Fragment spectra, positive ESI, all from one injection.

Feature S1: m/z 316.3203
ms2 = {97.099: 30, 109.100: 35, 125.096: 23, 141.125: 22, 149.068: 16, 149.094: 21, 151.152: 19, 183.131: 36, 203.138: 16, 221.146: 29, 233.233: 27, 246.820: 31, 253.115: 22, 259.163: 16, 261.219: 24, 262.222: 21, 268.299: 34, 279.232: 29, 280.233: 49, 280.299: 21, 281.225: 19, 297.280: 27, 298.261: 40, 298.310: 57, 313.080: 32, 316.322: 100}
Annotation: Best ion formula, uncertain: C19H42NO2+. Some main peaks are unassigned, so the spectrum may be mixed. Eluted at 6.1 min.

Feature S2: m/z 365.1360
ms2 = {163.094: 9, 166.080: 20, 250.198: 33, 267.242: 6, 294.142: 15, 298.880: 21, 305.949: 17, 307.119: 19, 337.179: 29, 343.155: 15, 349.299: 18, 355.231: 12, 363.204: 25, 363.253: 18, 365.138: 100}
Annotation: Composition C20H22NaO5+; not identified further. This ion alone may not settle the call. Some main peaks are unassigned, so the spectrum may be mixed. Eluted at 6.1 min.

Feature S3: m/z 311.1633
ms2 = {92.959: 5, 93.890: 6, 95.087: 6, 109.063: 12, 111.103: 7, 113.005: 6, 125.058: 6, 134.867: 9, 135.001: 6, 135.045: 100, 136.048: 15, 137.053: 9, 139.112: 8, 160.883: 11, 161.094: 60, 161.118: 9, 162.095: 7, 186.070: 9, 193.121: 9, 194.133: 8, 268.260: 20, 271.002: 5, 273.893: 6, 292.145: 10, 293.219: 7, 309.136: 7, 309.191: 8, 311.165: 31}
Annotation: [M+H]+ of C20H22O3; best candidate, uncertain: Avobenzone, COc1ccc(C(=O)CC(=O)c2ccc(C(C)(C)C)cc2)cc1. Likely class: Linear 1,3-diarylpropanoids. Eluted at 6.2 min.
Possible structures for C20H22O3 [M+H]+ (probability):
- Avobenzone, COc1ccc(C(=O)CC(=O)c2ccc(C(C)(C)C)cc2)cc1: 0.56
- other: 0.44
Assigned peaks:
- 311.165 = precursor
- 193.121 = C12H17O2+
- 161.118 = C8H17O3+
- 161.094 = C11H13O+
- 139.112 = C9H15O+
- 135.045 = C8H7O2+
- 125.058 = C7H9O2+
- 109.063 = C7H9O+
- 95.087 = C7H11+

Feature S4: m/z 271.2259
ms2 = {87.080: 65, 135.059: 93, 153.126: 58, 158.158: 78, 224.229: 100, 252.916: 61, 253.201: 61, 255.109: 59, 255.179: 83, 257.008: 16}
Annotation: Best ion formula, uncertain: C16H31O3+. This scan alone may not settle the call. Some main peaks are unassigned, so the spectrum may be mixed. Eluted at 6.2 min.

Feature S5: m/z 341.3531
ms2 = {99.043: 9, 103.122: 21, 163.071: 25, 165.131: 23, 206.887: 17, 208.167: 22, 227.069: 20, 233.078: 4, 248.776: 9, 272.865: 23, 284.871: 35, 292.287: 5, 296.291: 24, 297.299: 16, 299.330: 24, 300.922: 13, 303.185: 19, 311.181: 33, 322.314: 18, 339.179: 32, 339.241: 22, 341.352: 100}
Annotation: Best ion formula, uncertain: C21H45N2O+. The call may need more than this one scan. Some main peaks are unassigned, so the spectrum may be mixed. Eluted at 6.2 min.

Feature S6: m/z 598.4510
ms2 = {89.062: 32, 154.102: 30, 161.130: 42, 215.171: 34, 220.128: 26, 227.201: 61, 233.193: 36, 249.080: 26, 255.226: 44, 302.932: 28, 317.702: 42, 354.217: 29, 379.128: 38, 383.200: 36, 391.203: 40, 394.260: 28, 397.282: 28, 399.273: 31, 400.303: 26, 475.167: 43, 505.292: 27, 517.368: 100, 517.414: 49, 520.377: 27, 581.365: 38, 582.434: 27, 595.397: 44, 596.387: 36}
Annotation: Composition C30H64NO10+; not identified further. This scan alone may not settle the call. Some main peaks are unassigned, so the spectrum may be mixed. Eluted at 6.2 min.

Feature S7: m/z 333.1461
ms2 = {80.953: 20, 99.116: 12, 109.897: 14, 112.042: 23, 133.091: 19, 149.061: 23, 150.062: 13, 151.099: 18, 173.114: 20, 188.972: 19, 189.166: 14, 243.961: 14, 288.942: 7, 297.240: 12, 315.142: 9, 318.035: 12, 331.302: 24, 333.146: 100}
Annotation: Composition C20H22NaO3+; not identified further. This ion alone may not settle the call. Some main peaks are unassigned, so the spectrum may be mixed. Eluted at 6.2 min.

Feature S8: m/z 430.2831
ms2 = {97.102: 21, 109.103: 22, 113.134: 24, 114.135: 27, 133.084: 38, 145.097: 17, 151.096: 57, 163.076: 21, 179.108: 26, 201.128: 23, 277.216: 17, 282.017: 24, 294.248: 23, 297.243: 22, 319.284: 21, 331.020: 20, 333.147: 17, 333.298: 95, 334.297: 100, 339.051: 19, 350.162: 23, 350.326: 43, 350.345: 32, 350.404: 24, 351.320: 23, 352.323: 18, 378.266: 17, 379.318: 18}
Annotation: Composition C19H44NO7S+; not identified further. This scan alone may not settle the call. Eluted at 6.2 min.

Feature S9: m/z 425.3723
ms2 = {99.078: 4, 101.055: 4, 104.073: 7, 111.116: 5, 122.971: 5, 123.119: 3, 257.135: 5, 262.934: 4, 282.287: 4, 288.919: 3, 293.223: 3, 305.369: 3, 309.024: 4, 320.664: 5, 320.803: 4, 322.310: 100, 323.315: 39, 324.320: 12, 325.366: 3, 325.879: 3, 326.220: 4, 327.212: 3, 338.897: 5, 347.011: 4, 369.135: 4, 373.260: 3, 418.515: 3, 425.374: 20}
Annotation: Ion C25H49N2O3+, likely [M+H]+ of C25H48N2O3; structure open. This scan alone may not settle the call. Eluted at 6.2 min.
Possible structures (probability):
- CCCCCCCCC=CCCCCCCCC(=O)NCCC[N+](C)(C)CC(=O)[O-] as [M+H]+: 0.32
- CCCCCCCCC=CCCCCCCCC(=O)NCCC[N+](C)(C)CC(=O)O as [M]+: 0.05
- other: 0.63
Assigned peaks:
- 425.374 = precursor
- 322.310 = C21H40NO+
- 111.116 = C8H15+

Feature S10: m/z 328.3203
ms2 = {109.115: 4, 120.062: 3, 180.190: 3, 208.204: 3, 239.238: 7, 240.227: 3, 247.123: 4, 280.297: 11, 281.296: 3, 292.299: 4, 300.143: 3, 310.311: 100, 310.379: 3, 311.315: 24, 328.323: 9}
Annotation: Ion C20H42NO2+, likely [M+H]+ of C20H41NO2; structure open. Eluted at 6.2 min.
Assigned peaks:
- 328.323 = precursor
- 310.311 = C20H40NO+ loss of H2O
- 292.299 = C20H38N+ loss of 2 H2O
- 280.297 = C19H38N+ loss of CH4O2
- 239.238 = C16H31O+ loss of C4H11NO

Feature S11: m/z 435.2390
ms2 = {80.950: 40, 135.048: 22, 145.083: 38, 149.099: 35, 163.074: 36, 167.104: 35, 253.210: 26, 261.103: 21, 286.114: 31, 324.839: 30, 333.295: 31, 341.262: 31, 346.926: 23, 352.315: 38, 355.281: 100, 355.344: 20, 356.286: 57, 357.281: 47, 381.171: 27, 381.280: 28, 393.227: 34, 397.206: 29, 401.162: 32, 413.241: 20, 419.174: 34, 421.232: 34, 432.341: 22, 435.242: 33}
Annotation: Composition C19H40NaO7S+; not identified further. This scan alone may not settle the call. Some main peaks are unassigned, so the spectrum may be mixed. Eluted at 6.2 min.

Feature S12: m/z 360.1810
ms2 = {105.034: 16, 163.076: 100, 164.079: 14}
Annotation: [M+NH4]+ of C20H22O5; best candidate, uncertain: Di(propylene glycol) dibenzoate, CC(COCC(C)OC(=O)c1ccccc1)OC(=O)c1ccccc1. Likely class: Benzene and substituted derivatives. Eluted at 6.3 min.
Possible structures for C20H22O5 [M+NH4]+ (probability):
- Di(propylene glycol) dibenzoate, CC(COCC(C)OC(=O)c1ccccc1)OC(=O)c1ccccc1: 0.63
- 2-(2-benzoyloxypropoxy)propyl benzoate, CC(COC(=O)c1ccccc1)OCC(C)OC(=O)c1ccccc1: 0.14
- 2-(1-benzoyloxypropan-2-yloxy)propyl benzoate, CC(COC(=O)c1ccccc1)OC(C)COC(=O)c1ccccc1: 0.06
- 3-(3-benzoyloxypropoxy)propyl benzoate, O=C(OCCCOCCCOC(=O)c1ccccc1)c1ccccc1: 0.04
- other: 0.13
Assigned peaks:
- 163.076 = C10H11O2+
- 105.034 = C7H5O+

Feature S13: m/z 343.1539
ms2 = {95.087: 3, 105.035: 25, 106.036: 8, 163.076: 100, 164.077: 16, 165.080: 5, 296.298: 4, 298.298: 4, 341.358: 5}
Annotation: Likely Di(propylene glycol) dibenzoate, CC(COCC(C)OC(=O)c1ccccc1)OC(=O)c1ccccc1 or a close isomer (C20H22O5, [M+H]+). This scan alone may not settle the call. Eluted at 6.3 min.
Possible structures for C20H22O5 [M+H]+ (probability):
- Di(propylene glycol) dibenzoate, CC(COCC(C)OC(=O)c1ccccc1)OC(=O)c1ccccc1: 0.47
- 2-(2-benzoyloxypropoxy)propyl benzoate, CC(COC(=O)c1ccccc1)OCC(C)OC(=O)c1ccccc1: 0.05
- 3-(3-benzoyloxypropoxy)propyl benzoate, O=C(OCCCOCCCOC(=O)c1ccccc1)c1ccccc1: 0.05
- other: 0.43
Assigned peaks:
- 163.076 = C10H11O2+
- 105.035 = C7H5O+

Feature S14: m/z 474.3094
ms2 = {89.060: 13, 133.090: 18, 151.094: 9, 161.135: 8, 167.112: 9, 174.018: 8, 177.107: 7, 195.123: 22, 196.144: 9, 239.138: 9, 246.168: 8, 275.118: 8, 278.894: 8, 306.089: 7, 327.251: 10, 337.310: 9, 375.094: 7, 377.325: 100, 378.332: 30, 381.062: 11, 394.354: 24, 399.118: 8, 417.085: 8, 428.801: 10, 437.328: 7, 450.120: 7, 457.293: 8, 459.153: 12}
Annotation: Ion C21H48NO8S+, likely [M+NH4]+ of C21H44O8S; structure open. Likely class: Organic sulfuric acids and derivatives. This scan alone may not settle the call. Eluted at 6.3 min.
Possible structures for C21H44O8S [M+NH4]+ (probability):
- CCCCCCCCCCCCCOCCOCCOCCOCCOS(=O)(=O)O: 0.37
- other: 0.63
Assigned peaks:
- 377.325 = C21H45O5+ loss of H3NO3S
- 327.251 = C19H35O4+
- 246.168 = C12H24NO4+
- 195.123 = C8H19O5+
- 161.135 = C9H21S+
- 89.060 = C4H9O2+

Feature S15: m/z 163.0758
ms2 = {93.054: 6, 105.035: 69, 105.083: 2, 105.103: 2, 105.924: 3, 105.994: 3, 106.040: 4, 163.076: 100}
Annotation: Composition C10H11O2+; not identified further. This scan alone may not settle the call. Eluted at 6.3 min.

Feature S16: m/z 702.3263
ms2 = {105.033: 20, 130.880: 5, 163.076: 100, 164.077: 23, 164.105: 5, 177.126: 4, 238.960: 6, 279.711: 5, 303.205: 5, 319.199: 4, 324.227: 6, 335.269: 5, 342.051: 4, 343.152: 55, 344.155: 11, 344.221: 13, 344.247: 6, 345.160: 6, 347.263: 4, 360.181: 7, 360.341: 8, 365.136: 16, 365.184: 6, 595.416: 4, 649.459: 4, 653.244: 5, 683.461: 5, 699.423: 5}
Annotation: [2M+NH4]+ of C20H22O5; best candidate, uncertain: Di(propylene glycol) dibenzoate, CC(COCC(C)OC(=O)c1ccccc1)OC(=O)c1ccccc1. Likely class: Benzene and substituted derivatives. This ion alone may not settle the call. Eluted at 6.3 min.
Assigned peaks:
- 365.136 = C22H21O5+
- 360.181 = C20H26NO5+
- 345.160 = C27H21+
- 344.221 = C21H30NO3+
- 343.152 = C20H23O5+
- 177.126 = C12H17O+
- 163.076 = C10H11O2+
- 105.033 = C7H5O+

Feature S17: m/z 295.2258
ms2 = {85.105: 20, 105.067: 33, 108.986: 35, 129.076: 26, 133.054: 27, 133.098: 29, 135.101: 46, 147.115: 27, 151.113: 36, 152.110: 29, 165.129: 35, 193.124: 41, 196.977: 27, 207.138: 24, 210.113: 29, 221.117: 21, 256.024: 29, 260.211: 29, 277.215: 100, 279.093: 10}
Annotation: Best ion formula, uncertain: C18H31O3+. Some main peaks are unassigned, so the spectrum may be mixed. Eluted at 6.3 min.

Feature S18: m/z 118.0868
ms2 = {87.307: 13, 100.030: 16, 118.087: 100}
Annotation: Composition C5H12NO2+; not identified further. This scan alone may not settle the call. Eluted at 6.4 min.

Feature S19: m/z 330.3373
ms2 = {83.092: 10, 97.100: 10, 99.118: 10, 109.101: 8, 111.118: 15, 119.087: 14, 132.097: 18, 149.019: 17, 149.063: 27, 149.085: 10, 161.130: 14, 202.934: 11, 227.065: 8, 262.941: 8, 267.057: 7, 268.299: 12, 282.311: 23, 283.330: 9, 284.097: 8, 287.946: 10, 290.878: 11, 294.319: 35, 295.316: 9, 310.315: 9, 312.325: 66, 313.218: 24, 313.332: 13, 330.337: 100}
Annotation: Best ion formula, uncertain: C20H44NO2+. Eluted at 6.4 min.

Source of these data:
Source: Homo sapiens
MS platform: maXis
Material: skin swab, Foot
Time: week 5.5
Clinical group: healthy
Method: C18 positive ESI, maXis Q-TOF
Treatment: common beauty products applied
Title: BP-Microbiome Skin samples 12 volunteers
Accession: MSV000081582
